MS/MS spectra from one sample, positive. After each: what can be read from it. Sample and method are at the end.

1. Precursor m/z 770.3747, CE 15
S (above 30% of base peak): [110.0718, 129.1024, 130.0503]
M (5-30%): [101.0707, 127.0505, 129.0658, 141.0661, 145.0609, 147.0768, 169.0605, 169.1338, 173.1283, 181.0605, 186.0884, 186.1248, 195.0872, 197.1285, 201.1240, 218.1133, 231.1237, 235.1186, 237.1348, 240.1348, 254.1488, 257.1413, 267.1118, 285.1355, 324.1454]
Small ions: 169.1338 C9H17N2O+, 169.0605 C7H9N2O3+, 147.0768 C5H11N2O3+, 145.0609 C5H9N2O3+, 141.0661 C6H9N2O2+, 130.0503 C5H8NO3+, 129.1024 C6H13N2O+, 129.0658 C5H9N2O2+, 127.0505 C5H7N2O2+, 101.0707 C4H9N2O+. The spectrum may be mixed. RT = 581 s

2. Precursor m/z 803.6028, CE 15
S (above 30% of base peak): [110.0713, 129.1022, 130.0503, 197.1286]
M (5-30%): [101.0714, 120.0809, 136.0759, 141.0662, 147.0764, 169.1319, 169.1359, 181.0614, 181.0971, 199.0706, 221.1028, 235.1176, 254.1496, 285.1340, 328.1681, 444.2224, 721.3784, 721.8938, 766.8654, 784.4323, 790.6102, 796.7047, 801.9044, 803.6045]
Small ions: 147.0764 C5H11N2O3+, 141.0662 C6H9N2O2+, 136.0759 C8H10NO+, 130.0503 C5H8NO3+, 120.0809 C8H10N+, 110.0713 C5H8N3+, 101.0714 C4H9N2O+. The spectrum may be mixed. RT = 592 s

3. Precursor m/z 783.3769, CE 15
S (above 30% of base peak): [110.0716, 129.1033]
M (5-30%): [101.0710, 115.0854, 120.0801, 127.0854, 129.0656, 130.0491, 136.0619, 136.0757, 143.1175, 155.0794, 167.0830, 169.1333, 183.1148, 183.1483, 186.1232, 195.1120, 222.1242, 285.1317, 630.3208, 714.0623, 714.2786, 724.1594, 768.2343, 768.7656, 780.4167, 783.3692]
Small ions: 129.1033 C6H13N2O+, 129.0656 C5H9N2O2+, 110.0716 C5H8N3+, 101.0710 C4H9N2O+. The spectrum may be mixed. RT = 597 s

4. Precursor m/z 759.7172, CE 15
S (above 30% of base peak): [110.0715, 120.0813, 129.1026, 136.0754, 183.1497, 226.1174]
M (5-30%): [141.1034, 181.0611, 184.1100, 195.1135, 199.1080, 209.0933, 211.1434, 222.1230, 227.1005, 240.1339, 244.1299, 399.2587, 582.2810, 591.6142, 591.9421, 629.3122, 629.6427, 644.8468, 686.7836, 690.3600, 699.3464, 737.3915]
Small ions: 129.1026 C6H13N2O+, 120.0813 C8H10N+, 110.0715 C5H8N3+. The spectrum may be mixed. RT = 607 s

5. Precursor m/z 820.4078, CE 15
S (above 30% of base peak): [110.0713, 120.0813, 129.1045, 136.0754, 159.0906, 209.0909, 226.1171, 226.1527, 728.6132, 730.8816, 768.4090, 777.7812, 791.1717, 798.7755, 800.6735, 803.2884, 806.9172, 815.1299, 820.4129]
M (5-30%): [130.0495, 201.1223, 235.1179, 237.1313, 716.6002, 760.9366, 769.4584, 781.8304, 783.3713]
Small ions: 130.0495 C5H8NO3+, 120.0813 C8H10N+, 110.0713 C5H8N3+. The spectrum may be mixed. RT = 610 s

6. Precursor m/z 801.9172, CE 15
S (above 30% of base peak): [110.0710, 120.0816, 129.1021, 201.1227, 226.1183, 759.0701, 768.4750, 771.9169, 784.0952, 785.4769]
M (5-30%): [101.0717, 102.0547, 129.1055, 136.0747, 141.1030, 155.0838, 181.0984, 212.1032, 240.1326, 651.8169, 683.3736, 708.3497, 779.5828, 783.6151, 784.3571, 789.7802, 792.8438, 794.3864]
Small ions: 141.1030 C7H13N2O+, 120.0816 C8H10N+, 110.0710 C5H8N3+, 102.0547 C4H8NO2+, 101.0717 C4H9N2O+. The spectrum may be mixed. RT = 613 s

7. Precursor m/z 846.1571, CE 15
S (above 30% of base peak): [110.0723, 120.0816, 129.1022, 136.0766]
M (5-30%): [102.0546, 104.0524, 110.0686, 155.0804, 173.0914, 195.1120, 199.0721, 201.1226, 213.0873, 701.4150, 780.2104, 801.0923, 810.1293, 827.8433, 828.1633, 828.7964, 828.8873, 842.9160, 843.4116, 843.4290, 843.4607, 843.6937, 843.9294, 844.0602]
Small ions: 136.0766 C8H10NO+, 120.0816 C8H10N+, 102.0546 C4H8NO2+. The spectrum may be mixed. RT = 618 s

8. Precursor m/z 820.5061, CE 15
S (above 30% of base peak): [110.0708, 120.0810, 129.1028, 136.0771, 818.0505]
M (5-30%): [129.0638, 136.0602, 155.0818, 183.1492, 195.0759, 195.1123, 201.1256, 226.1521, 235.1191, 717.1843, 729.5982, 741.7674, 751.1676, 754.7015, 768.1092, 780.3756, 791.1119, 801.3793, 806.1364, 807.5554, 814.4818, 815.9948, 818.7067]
Small ions: 155.0818 C7H11N2O2+, 129.1028 C6H13N2O+, 120.0810 C8H10N+, 110.0708 C5H8N3+. The spectrum may be mixed. RT = 618 s

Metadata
MS platform: Waters SYNAPT G2-S
